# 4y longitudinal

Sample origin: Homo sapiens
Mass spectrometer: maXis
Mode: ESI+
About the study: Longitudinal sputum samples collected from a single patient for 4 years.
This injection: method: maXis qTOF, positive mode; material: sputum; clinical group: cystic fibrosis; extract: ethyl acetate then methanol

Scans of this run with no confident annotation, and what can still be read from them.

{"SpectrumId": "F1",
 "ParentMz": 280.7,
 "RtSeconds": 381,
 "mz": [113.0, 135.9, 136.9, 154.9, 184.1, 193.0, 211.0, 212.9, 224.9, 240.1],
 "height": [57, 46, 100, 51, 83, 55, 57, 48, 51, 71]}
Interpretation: Reads as inorganic or metal-containing ion. Confidence 0.65.

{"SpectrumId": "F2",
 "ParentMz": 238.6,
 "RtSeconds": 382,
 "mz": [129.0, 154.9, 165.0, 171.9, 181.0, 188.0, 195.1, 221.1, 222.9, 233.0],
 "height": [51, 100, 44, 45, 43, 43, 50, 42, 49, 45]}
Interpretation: Reads as inorganic or metal-containing ion. Confidence 0.65.

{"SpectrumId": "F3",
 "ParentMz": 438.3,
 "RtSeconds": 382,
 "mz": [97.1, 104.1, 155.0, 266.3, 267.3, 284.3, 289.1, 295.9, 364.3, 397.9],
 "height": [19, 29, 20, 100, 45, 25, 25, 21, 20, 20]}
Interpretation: Best ion formula, uncertain: C21H45NO6P+. This scan alone may not settle the call.

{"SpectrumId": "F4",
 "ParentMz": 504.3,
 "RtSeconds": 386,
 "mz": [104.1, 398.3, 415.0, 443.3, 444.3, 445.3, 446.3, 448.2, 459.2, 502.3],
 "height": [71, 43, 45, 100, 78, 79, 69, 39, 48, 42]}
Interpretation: Best ion formula, uncertain: C24H52NNaO6P+. This scan alone may not settle the call.

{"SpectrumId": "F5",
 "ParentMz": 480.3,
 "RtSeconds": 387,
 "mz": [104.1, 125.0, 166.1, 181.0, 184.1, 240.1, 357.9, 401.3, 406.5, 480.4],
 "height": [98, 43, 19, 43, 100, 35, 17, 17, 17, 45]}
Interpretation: Best ion formula, uncertain: C24H51NO6P+.

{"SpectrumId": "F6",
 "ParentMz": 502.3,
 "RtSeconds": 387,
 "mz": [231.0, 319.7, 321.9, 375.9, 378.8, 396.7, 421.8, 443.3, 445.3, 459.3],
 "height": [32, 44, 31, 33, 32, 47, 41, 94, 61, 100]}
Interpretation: Best ion formula, uncertain: C24H50NNaO6P+. This ion alone may not settle the call.

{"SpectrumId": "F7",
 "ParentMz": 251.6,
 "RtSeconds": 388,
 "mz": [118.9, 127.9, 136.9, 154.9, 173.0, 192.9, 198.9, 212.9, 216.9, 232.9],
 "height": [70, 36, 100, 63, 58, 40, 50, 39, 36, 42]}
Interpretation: Reads as inorganic or metal-containing ion. Confidence 0.65.

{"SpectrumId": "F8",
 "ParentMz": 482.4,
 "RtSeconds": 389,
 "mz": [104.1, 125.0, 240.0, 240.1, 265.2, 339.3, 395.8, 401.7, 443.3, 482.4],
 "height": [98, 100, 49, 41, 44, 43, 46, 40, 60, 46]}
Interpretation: Best ion formula, uncertain: C24H53NO6P+. This ion alone may not settle the call.

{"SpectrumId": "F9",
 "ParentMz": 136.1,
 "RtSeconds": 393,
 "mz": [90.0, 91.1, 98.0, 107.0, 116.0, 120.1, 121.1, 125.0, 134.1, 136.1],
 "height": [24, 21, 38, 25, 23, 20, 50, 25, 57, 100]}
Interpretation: Best ion formula, uncertain: C9H14N+.

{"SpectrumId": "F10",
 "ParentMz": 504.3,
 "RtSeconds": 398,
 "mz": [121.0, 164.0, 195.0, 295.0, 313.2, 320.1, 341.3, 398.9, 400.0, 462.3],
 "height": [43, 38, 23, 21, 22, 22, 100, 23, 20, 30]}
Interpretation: Best ion formula, uncertain: C23H48NNaO7P+. This scan alone may not settle the call.

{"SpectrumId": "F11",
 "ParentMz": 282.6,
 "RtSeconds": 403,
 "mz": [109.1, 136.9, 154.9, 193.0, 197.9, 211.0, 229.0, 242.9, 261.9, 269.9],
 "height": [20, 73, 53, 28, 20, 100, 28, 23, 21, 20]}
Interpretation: Reads as inorganic or metal-containing ion. Confidence 0.65.

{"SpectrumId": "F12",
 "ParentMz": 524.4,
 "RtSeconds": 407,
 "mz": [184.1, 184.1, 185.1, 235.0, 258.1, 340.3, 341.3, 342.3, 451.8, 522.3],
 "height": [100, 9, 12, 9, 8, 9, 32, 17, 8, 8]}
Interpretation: Best ion formula, uncertain: C26H55NO7P+. Likely class: Glycerophospholipids. Confidence 0.58.

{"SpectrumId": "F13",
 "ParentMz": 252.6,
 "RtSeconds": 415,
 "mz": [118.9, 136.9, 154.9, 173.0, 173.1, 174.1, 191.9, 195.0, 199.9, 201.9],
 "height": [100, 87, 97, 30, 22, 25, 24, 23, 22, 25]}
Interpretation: Reads as inorganic or metal-containing ion. Confidence 0.65.

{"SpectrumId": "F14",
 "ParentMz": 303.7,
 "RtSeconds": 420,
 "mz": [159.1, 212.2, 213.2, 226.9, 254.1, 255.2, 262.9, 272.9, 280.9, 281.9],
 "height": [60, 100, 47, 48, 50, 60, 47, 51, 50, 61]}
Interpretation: Reads as inorganic or metal-containing ion. Confidence 0.65.

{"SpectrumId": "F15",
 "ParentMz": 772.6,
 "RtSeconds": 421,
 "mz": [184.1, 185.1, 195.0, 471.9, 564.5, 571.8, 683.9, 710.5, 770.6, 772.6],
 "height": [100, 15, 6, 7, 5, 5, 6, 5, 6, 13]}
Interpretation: C44H87NO7P+; most likely C44H86NO7P as [M+H]+. No structure assigned. Likely class: Glycerophospholipids. Confidence 0.75.

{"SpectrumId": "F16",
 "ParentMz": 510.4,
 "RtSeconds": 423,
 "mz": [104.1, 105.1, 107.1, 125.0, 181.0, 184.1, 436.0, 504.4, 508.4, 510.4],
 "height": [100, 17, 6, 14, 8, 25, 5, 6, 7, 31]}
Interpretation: Best ion formula, uncertain: C26H57NO6P+.

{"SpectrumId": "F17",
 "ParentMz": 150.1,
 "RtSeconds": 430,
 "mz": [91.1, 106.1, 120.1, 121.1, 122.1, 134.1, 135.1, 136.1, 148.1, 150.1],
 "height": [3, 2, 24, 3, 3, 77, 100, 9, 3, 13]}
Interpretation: The ion is C10H16N+. Likely class: Pyridines and derivatives. This scan alone may not settle the call. Confidence 0.93.

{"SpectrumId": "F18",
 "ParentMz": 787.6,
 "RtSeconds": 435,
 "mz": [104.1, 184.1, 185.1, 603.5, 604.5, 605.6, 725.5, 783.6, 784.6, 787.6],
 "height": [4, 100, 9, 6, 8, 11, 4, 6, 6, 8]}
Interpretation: Best ion formula, uncertain: C44H85NO8P+. What was isolated is the M+1 isotope of that ion. Confidence 0.77.

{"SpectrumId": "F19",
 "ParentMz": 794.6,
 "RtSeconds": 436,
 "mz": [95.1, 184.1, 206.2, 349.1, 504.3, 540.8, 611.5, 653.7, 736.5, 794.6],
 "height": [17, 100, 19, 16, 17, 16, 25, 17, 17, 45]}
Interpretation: Best ion formula, uncertain: C44H86NNaO7P+. This ion alone may not settle the call.

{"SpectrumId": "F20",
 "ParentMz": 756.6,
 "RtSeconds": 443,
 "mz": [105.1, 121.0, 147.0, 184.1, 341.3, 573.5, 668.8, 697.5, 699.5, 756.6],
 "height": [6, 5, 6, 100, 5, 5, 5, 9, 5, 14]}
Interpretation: Best ion formula, uncertain: C42H79NO8P+.

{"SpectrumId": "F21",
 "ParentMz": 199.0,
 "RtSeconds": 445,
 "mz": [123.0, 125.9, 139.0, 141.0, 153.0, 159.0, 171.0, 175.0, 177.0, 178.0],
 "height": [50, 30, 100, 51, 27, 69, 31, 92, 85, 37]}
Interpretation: Reads as inorganic or metal-containing ion. Confidence 0.80.

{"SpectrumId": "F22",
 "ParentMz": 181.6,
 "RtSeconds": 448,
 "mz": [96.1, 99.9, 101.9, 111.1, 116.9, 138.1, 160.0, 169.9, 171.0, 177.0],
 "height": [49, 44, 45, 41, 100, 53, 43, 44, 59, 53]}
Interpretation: Reads as inorganic or metal-containing ion. Confidence 0.65.

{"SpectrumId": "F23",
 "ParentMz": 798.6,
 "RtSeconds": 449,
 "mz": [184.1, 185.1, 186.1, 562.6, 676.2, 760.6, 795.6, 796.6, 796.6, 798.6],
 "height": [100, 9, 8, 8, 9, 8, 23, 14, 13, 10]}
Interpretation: C46H89NO7P+; most likely C46H88NO7P as [M+H]+. No structure assigned. Confidence 0.75.

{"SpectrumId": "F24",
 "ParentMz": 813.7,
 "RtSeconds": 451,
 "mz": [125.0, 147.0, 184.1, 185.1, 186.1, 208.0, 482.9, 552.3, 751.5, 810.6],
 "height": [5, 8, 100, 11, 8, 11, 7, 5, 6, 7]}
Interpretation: C47H94N2O6P+; most likely C47H93N2O6P as [M+H]+. No structure assigned. Confidence 0.75.

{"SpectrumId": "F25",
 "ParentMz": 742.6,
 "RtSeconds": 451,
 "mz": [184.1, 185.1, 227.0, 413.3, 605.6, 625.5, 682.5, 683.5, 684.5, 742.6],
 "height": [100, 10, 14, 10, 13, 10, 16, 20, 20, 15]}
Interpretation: C42H81NO7P+; most likely C42H80NO7P as [M+H]+. No structure assigned. Likely class: Glycerophospholipids. Confidence 0.75.

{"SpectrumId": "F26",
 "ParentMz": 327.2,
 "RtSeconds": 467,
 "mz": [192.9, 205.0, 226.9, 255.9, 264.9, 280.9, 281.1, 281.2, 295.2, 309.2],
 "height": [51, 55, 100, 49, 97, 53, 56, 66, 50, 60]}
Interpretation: Best ion formula, uncertain: C20H32NaO2+. This ion alone may not settle the call.

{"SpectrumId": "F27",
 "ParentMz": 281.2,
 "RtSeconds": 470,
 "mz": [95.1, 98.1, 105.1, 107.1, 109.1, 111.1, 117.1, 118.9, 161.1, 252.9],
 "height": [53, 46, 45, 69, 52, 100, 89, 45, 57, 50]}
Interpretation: Best ion formula, uncertain: C18H33O2+.

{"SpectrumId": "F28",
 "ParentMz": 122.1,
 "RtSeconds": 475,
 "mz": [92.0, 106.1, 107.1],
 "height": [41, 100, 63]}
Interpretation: Best ion formula, uncertain: C8H12N+. This scan alone may not settle the call.

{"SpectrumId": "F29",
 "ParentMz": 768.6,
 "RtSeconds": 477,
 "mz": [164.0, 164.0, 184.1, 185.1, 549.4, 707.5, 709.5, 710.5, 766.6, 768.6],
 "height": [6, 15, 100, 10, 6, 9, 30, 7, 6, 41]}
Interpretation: Best ion formula, uncertain: C44H83NO7P+. Likely class: Glycerophospholipids. Confidence 0.84.

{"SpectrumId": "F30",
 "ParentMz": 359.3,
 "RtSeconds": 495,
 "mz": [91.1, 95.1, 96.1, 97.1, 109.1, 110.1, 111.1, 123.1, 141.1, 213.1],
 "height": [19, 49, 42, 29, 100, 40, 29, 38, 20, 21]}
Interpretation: Best ion formula, uncertain: C21H43O4+.

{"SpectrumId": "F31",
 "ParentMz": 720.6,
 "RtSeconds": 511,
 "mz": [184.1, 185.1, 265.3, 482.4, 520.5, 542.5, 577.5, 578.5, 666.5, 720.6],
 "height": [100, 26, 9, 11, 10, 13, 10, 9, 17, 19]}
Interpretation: Probably PC O-32:0, C40H82NO7P, as [M+H]+. Confidence 0.75.

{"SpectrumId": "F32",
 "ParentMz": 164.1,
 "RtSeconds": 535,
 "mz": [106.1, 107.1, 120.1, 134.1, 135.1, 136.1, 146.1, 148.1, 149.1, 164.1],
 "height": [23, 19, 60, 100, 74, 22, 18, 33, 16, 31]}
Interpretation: The ion is C11H18N+. This scan alone may not settle the call.

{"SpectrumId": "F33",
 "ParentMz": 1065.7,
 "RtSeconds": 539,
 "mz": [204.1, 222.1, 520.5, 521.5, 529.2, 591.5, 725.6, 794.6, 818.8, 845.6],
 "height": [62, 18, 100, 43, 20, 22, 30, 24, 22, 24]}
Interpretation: Best ion formula, uncertain: C54H101N2O18+. This scan alone may not settle the call.

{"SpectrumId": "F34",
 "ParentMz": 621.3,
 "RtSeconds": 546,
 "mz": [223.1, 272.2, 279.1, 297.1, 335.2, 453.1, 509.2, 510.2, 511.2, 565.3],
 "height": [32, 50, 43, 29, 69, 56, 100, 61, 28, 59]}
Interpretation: The ion is C33H51O7P2+. This scan alone may not settle the call.
